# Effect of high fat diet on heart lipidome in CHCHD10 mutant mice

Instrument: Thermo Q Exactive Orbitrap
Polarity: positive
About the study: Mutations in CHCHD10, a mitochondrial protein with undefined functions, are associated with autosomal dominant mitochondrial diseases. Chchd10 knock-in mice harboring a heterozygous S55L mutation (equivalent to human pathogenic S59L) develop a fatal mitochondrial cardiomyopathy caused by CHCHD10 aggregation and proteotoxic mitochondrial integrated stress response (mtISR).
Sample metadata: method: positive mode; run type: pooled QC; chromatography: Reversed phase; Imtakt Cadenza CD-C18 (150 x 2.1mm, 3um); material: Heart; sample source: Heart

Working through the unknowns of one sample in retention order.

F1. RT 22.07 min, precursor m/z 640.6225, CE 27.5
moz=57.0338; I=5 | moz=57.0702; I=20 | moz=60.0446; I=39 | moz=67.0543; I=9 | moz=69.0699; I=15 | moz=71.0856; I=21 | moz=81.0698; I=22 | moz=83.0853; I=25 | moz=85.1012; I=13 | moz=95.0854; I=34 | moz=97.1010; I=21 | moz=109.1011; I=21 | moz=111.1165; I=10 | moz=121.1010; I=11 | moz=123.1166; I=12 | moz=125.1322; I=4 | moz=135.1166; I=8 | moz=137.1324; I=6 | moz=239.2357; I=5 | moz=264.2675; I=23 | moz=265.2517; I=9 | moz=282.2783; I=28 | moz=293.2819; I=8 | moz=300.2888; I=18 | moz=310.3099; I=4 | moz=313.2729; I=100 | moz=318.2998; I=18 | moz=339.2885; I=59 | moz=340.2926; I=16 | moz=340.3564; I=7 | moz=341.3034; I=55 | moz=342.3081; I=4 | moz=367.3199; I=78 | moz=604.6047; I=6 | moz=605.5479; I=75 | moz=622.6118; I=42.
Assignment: Likely formula C40H81NO4 ([M+H]+, ion C40H82NO4+). This scan alone may not settle the call. Estimated probability 0.93. The spectrum may be mixed.
Peak assignments: m/z 57.0338 C3H5O+; m/z 57.0702 C4H9+; m/z 60.0446 C2H6NO+; m/z 67.0543 C5H7+; m/z 69.0699 C5H9+; m/z 71.0856 C5H11+; m/z 81.0698 C6H9+; m/z 83.0853 C6H11+; m/z 85.1012 C6H13+; m/z 95.0854 C7H11+; m/z 97.1010 C7H13+; m/z 109.1011 C8H13+; m/z 111.1165 C8H15+; m/z 121.1010 C9H13+; m/z 123.1166 C9H15+; m/z 125.1322 C9H17+; m/z 135.1166 C10H15+; m/z 137.1324 C10H17+; m/z 239.2357 C16H31O+; m/z 264.2675 C18H34N+; m/z 265.2517 C18H33O+; m/z 282.2783 C18H36NO+; m/z 300.2888 C18H38NO2+; m/z 313.2729 C19H37O3+; m/z 318.2998 C18H40NO3+; m/z 339.2885 C21H39O3+; m/z 340.3564 C22H46NO+; m/z 341.3034 C21H41O3+; m/z 622.6118 C40H80NO3+ (loss of H2O)

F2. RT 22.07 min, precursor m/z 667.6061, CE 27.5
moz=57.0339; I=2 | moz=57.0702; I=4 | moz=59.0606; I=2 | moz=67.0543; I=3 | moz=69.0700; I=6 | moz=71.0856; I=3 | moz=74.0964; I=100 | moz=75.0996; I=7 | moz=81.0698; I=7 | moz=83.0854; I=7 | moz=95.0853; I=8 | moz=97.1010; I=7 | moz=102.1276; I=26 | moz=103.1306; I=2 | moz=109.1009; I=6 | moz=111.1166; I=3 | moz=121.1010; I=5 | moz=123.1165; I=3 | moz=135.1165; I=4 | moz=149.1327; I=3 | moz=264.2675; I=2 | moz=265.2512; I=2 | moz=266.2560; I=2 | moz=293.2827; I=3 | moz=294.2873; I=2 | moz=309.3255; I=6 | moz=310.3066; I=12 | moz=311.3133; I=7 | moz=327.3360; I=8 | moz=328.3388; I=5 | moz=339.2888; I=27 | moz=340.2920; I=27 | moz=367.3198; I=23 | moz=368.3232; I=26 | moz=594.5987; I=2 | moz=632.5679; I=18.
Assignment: Best ion formula, uncertain: C41H80NO5+. What was isolated is the M+1 isotope of that ion. Estimated probability 0.82. The spectrum may be mixed.

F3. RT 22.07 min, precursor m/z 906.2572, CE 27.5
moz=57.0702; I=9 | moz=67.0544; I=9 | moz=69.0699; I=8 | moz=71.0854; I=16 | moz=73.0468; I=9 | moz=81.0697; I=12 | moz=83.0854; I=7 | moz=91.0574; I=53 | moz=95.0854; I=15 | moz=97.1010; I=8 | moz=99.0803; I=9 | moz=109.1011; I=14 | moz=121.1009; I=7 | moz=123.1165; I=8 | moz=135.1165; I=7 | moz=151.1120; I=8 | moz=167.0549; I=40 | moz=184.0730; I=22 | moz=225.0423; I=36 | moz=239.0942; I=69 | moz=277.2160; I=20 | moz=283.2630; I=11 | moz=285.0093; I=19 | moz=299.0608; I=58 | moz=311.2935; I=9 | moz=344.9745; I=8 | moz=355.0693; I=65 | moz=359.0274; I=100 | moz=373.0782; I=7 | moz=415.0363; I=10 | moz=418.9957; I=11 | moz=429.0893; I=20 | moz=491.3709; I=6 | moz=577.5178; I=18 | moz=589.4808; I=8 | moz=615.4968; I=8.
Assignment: Likely siloxane background ion. Estimated probability 0.95. The spectrum may be mixed.

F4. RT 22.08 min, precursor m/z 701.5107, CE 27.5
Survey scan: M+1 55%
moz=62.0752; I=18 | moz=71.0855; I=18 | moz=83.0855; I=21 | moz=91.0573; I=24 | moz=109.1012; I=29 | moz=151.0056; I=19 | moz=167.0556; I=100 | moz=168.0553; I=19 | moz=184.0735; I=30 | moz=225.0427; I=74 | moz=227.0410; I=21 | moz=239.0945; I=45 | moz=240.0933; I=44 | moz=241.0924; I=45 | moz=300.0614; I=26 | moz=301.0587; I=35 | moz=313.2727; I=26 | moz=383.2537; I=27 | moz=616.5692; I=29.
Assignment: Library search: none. Formula: undetermined. Small ions: 168.0553 C10H6N3+, 109.1012 C8H13+, 83.0855 C6H11+, 71.0855 C5H11+.

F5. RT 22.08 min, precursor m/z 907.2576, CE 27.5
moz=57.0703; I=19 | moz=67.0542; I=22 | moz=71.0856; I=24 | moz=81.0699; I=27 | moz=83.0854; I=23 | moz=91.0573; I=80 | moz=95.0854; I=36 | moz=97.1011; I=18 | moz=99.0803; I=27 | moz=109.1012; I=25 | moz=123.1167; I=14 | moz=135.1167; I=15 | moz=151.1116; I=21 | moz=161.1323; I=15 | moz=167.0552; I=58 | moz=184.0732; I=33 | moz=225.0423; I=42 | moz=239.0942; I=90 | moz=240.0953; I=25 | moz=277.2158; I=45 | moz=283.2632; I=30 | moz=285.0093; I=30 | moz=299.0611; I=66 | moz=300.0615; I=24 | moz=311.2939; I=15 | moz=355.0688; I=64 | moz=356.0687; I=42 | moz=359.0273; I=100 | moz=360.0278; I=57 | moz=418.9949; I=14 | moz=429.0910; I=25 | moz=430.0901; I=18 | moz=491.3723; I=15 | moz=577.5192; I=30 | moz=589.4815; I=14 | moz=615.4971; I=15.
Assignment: Likely siloxane background ion. Estimated probability 0.95. The spectrum may be mixed.

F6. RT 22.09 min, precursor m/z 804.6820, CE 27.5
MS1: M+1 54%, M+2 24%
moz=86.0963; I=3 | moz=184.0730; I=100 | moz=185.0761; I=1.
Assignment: Likely the lipid PC O-38:0 (C46H94NO7P, [M+H]+). Estimated probability 0.83.

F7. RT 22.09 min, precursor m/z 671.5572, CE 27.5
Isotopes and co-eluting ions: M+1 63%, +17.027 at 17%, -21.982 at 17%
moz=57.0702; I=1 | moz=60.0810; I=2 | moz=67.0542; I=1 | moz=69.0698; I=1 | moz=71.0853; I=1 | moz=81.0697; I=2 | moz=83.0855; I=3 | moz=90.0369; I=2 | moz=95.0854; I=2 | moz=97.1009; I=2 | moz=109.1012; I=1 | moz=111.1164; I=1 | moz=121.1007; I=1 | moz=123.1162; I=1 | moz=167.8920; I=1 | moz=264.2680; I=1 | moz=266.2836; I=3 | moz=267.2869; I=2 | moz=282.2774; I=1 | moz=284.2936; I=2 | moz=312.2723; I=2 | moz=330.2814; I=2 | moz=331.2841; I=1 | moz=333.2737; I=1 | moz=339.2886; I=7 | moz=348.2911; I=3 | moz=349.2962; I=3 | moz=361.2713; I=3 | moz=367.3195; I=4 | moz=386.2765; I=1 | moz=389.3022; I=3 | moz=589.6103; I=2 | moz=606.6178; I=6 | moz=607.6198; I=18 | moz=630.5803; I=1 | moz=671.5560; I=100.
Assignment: Composition C41H76NaO5+; not identified further. This ion alone may not settle the call.

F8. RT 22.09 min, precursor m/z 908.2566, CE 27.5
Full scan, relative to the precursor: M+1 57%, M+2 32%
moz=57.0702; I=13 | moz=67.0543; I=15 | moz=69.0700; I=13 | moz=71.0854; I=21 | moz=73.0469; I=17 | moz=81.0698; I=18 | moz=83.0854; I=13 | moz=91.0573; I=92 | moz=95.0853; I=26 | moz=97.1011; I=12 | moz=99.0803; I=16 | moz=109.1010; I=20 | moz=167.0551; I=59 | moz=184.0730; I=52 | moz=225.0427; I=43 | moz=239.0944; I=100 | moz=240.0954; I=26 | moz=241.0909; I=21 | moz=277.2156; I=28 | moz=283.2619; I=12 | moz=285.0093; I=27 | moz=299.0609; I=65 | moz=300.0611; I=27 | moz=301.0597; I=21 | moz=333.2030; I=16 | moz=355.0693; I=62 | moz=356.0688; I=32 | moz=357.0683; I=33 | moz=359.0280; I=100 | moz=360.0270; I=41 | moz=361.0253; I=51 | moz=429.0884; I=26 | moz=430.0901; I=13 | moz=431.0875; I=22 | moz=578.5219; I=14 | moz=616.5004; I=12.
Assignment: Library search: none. Formula: undetermined. Small ions: 109.1010 C8H13+, 99.0803 C6H11O+, 97.1011 C7H13+, 95.0853 C7H11+, 83.0854 C6H11+, 81.0698 C6H9+, 71.0854 C5H11+, 69.0700 C5H9+, 67.0543 C5H7+, 57.0702 C4H9+.
